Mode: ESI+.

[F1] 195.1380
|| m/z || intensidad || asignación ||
|| 195.1380 || 18 || C12H19O2+ precursor ||
|| 178.0861 || 100 ||  ||
|| 177.1638 || 21 ||  ||
|| 177.0546 || 25 ||  ||
|| 154.0861 || 12 ||  ||
|| 153.0909 || 55 || C9H13O2+ (C3H6 lost) ||
|| 150.0912 || 27 ||  ||
|| 149.0598 || 17 ||  ||
|| 140.0341 || 33 ||  ||
|| 135.1169 || 19 || C10H15+ (C2H4O2 lost) ||
|| 135.0805 || 13 || C9H11O+ (C3H8O lost) ||
|| 128.0342 || 21 ||  ||
|| 122.0964 || 14 ||  ||
|| 121.1012 || 18 || C9H13+ (C3H6O2 lost) ||
|| 112.0757 || 36 ||  ||
|| 107.0855 || 19 || C8H11+ (C4H8O2 lost) ||
|| 95.0855 || 22 || C7H11+ ||
|| 93.0699 || 25 || C7H9+ ||
|| 81.0699 || 30 || C6H9+ ||
|| 81.0335 || 15 || C5H5O+ ||
|| 69.0700 || 31 || C5H9+ ||
|| 67.0543 || 16 || C5H7+ ||
ID: Composition C12H19O2+; not identified further. Confidence 1.00. Retention time: 12 s.

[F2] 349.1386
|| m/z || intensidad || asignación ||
|| 349.1402 || 63 || C17H21N2O6+ precursor ||
|| 331.2266 || 9 ||  ||
|| 313.2162 || 8 ||  ||
|| 201.1238 || 10 || C9H17N2O3+ ||
|| 177.0546 || 6 || C10H9O3+ ||
|| 173.1287 || 9 ||  ||
|| 153.0543 || 9 || C8H9O3+ ||
|| 136.0616 || 8 ||  ||
|| 124.0394 || 66 || C6H6NO2+ ||
|| 123.0552 || 75 || C6H7N2O+ ||
|| 123.0446 || 12 || C7H7O2+ ||
|| 121.0648 || 7 || C8H9O+ ||
|| 121.0284 || 21 || C7H5O2+ ||
|| 109.1012 || 10 || C8H13+ ||
|| 109.0284 || 8 || C6H5O2+ ||
|| 99.0441 || 100 || C5H7O2+ ||
|| 97.0648 || 6 || C6H9O+ ||
|| 95.0856 || 6 || C7H11+ ||
|| 95.0492 || 11 || C6H7O+ ||
|| 86.0965 || 22 || C5H12N+ ||
|| 85.0283 || 7 || C4H5O2+ ||
|| 71.0492 || 21 || C4H7O+ ||
ID: Best ion formula, uncertain: C17H21N2O6+. Confidence 0.57. Retention time: 30 s.

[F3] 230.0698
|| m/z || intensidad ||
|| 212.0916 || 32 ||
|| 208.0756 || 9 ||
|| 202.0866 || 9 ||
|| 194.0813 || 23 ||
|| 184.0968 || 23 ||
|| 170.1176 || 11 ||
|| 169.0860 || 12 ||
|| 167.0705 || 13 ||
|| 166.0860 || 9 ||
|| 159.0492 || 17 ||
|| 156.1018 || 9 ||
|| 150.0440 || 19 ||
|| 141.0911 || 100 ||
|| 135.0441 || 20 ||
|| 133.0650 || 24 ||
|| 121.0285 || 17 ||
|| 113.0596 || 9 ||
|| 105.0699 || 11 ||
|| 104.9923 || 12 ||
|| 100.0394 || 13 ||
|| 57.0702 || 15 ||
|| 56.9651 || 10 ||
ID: Low-mass fragments fit 169.0860 C9H13O3+, 167.0705 C9H11O3+, 156.1018 C8H14NO2+, 141.0911 C8H13O2+, 113.0596 C6H9O2+, 100.0394 C4H6NO2+, 57.0702 C4H9+. Retention time: 133 s.

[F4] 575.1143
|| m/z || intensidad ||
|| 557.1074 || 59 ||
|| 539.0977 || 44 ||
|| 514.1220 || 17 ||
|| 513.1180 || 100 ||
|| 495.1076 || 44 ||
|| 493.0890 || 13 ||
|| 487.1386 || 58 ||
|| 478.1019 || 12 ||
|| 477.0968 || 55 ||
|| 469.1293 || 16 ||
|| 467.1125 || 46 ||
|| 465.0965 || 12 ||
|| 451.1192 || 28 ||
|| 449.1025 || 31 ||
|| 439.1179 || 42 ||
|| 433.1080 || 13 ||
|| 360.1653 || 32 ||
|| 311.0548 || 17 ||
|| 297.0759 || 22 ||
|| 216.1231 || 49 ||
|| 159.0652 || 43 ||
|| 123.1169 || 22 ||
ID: Low-mass fragments fit 159.0652 C7H11O4+, 123.1169 C9H15+. Retention time: 240 s.

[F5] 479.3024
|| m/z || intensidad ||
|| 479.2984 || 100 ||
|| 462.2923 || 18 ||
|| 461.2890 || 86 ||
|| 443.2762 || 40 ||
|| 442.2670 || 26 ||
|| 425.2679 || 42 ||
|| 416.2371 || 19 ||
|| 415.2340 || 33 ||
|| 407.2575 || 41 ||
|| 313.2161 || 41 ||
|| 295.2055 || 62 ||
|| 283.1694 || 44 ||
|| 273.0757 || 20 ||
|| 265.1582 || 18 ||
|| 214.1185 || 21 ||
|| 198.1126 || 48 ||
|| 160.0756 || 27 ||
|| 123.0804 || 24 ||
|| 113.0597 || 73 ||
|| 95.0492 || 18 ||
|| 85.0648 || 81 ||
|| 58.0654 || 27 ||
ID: Low-mass fragments fit 123.0804 C8H11O+, 113.0597 C6H9O2+, 95.0492 C6H7O+, 85.0648 C5H9O+, 58.0654 C3H8N+. Retention time: 249 s.

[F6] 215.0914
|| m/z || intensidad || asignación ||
|| 198.0845 || 5 ||  ||
|| 197.0809 || 89 || C10H13O4+ (H2O lost) ||
|| 196.0967 || 3 ||  ||
|| 180.0736 || 3 ||  ||
|| 179.0704 || 43 || C10H11O3+ (2 H2O lost) ||
|| 173.1004 || 17 ||  ||
|| 172.0969 || 100 ||  ||
|| 155.0703 || 4 ||  ||
|| 155.0344 || 3 ||  ||
|| 151.0754 || 21 || C9H11O2+ (CH2O2 + H2O lost) ||
|| 139.0729 || 3 ||  ||
|| 137.0598 || 22 || C8H9O2+ (C2H6O3 lost) ||
|| 135.0442 || 3 ||  ||
|| 133.0649 || 3 ||  ||
|| 109.0649 || 6 || C7H9O+ ||
|| 102.0009 || 15 ||  ||
|| 95.0856 || 3 ||  ||
|| 86.0964 || 7 ||  ||
|| 85.0648 || 7 || C5H9O+ ||
|| 81.0698 || 3 ||  ||
|| 71.0856 || 4 ||  ||
|| 57.0702 || 12 || C4H9+ ||
ID: Ion C10H15O5+, likely [M+H]+ of C10H14O5; structure open. Confidence 0.98. Retention time: 328 s.

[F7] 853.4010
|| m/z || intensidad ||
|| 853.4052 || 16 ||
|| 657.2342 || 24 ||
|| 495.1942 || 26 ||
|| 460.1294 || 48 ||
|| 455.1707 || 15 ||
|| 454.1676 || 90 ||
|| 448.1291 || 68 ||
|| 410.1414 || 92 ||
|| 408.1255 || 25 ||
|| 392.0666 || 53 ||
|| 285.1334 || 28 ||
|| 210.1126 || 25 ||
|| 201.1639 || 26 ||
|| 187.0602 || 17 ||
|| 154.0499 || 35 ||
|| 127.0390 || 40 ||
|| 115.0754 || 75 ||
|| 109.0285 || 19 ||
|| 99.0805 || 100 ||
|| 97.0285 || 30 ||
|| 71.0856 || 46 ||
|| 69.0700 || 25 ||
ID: Low-mass fragments fit 154.0499 C7H8NO3+, 127.0390 C6H7O3+, 115.0754 C6H11O2+, 109.0285 C6H5O2+, 99.0805 C6H11O+, 97.0285 C5H5O2+, 71.0856 C5H11+, 69.0700 C5H9+. Retention time: 437 s.

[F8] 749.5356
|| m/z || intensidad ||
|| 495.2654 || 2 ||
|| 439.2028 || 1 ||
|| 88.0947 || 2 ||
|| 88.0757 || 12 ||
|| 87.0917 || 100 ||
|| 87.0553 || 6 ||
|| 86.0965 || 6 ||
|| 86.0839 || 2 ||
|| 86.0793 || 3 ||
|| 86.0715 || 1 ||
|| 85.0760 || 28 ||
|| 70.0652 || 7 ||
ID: Low-mass fragments fit 88.0757 C4H10NO+, 87.0917 C4H11N2+, 87.0553 C3H7N2O+, 86.0965 C5H12N+, 85.0760 C4H9N2+, 70.0652 C4H8N+. Retention time: 684 s.

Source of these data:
Acquired on: Q Exactive
Run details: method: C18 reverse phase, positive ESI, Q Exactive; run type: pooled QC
Title: Chemical and Genetic Fungal Diversity
Keywords: LCMS, ALTERNARIA
Repository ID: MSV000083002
